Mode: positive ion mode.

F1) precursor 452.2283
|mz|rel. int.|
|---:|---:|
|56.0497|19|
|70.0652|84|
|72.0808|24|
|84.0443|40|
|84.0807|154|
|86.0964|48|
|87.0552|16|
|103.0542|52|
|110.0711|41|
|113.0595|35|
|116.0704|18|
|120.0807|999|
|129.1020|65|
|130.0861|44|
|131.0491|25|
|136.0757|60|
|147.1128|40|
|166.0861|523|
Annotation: Best ion formula, uncertain: C24H30N5O4+. The call may need more than this one scan. (p = 0.53). RT 0.6 min.
Peak formulas, by exact mass: 70.0652: C4H8N+ | 84.0807: C5H10N+ | 86.0964: C5H12N+ | 103.0542: C8H7+ | 110.0711: C5H8N3+ | 120.0807: C8H10N+ | 129.1020: C6H13N2O+ | 130.0861: C6H12NO2+ | 136.0757: C8H10NO+ | 166.0861: C9H12NO2+
Structure candidates for C24H29N5O4 [M+H]+, most likely first: 17% Valeryl-4-hydroxyvalsartan, CC(O)CCC(=O)N(Cc1ccc(-c2ccccc2-c2nn[nH]n2)cc1)C(C(=O)O)C(C)C | 4% CCCCC(=O)N(Cc1ccc(-c2ccccc2-c2nn[nH]n2)cc1)C(C(=O)O)C(C)CO | 79% something else

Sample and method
Sample origin: Mus musculus
MS platform: Q Exactive
Preparation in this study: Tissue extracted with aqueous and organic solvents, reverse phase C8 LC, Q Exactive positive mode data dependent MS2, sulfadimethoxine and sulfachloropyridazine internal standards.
Setting: duodenum
Treatment: Trypanosoma cruzi infection
Time: 12 days post infection
Method: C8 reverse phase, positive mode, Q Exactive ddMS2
Material: small intestine tissue
Health: Chagas disease
Distance from anus: 50 cm
Dataset: Mice GIMap Small-Intestine Positive
